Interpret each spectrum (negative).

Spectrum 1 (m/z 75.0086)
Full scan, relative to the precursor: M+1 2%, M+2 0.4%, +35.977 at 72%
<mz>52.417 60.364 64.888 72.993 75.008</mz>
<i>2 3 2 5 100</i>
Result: The ion is C2H3O3-. A better scan would help confirm this. Eluted at 96 s. Energy setting: 35.

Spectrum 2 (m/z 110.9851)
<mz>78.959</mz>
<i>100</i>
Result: Likely Methyl dihydrogen phosphate, COP(=O)(O)O (CH5O4P, [M-H]-). Eluted at 96 s. Energy setting: 35.
Ranked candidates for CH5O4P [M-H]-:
- Methyl dihydrogen phosphate, COP(=O)(O)O: 81%
- something else: 19%
Peaks:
- 78.959: O3P- metaphosphate

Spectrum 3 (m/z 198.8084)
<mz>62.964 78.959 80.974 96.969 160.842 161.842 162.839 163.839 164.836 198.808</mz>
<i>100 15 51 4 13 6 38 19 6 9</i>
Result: Reads as inorganic or metal-containing ion. The spectrum may be mixed. Eluted at 98 s. Energy setting: 35.

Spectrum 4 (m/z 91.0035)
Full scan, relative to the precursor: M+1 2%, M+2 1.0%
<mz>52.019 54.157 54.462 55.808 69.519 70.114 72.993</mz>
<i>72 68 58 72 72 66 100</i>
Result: The ion is C2H3O4-. A better scan would help confirm this. Some main peaks are unassigned, so the spectrum may be mixed. Eluted at 99 s. Energy setting: 35.

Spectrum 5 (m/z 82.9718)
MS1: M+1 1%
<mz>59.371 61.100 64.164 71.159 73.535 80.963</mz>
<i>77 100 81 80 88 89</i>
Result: Reads as inorganic or metal-containing ion. A better scan would help confirm this. Eluted at 99 s. Energy setting: 35.

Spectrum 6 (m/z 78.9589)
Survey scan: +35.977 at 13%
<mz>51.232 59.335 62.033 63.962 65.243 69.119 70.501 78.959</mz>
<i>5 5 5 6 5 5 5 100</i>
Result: Best ion formula, uncertain: O3P-. Possibly formed in the source. Eluted at 99 s. Energy setting: 35.

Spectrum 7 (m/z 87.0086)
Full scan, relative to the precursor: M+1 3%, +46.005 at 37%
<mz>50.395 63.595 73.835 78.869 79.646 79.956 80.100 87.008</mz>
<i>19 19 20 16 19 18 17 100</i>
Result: Best ion formula, uncertain: C3H3O3-. This ion alone may not settle the call. Some main peaks are unassigned, so the spectrum may be mixed. Eluted at 100 s. Energy setting: 35.

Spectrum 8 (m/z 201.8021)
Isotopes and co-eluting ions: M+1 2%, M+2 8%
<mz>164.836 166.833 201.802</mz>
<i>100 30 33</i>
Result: Reads as inorganic or metal-containing ion. Eluted at 101 s. Energy setting: 35.

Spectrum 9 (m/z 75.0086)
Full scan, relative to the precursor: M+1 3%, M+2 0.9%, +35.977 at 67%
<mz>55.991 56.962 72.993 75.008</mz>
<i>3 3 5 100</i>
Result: Best ion formula, uncertain: C2H3O3-. Eluted at 101 s. Energy setting: 35.

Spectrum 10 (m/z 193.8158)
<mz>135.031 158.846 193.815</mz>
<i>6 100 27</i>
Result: Reads as inorganic or metal-containing ion. A better scan would help confirm this. Eluted at 101 s. Energy setting: 35.

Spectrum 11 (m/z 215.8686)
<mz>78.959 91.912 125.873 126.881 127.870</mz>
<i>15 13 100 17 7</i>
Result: Reads as inorganic or metal-containing ion. Eluted at 101 s. Energy setting: 35.

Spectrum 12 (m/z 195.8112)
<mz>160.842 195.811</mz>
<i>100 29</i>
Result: Reads as inorganic or metal-containing ion. Eluted at 102 s. Energy setting: 35.

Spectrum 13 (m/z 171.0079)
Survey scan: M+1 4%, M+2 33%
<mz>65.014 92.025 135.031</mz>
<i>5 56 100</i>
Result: The ion is C5H4ClN4O-. Eluted at 103 s. Energy setting: 35.
Ranked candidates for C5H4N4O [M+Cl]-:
- Hypoxanthine, Oc1ncnc2nc[nH]c12: 30%
- something else: 70%
Peaks:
- 135.031: C5H3N4O- loss of HCl
- 92.025: C4H2N3- loss of CH2ClNO
- 65.014: C3HN2-

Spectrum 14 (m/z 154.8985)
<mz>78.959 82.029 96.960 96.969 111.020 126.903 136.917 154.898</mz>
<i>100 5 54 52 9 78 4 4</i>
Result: Reads as inorganic or metal-containing ion. The spectrum may be mixed. Eluted at 103 s. Energy setting: 35.

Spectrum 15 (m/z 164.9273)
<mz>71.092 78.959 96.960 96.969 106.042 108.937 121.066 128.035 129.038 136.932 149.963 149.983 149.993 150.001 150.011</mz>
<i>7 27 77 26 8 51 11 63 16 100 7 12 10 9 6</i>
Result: Reads as inorganic or metal-containing ion. The spectrum may be mixed. Eluted at 103 s. Energy setting: 35.

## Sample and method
Species: Homo sapiens
Mass spectrometer: Thermo Fusion Tribrid Orbitrap
Preparation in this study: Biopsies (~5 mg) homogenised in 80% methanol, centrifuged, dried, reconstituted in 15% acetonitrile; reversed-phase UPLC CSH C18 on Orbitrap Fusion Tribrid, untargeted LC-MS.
Clinical group: ulcerative colitis
Treatment: before FMT-AID
Material: colon biopsy
Sample: chromatography: Reversed phase; ACQUITY UPLC CSH C18 (100 x 1 mm, 1.7 um); sample source: Biopsy
Project: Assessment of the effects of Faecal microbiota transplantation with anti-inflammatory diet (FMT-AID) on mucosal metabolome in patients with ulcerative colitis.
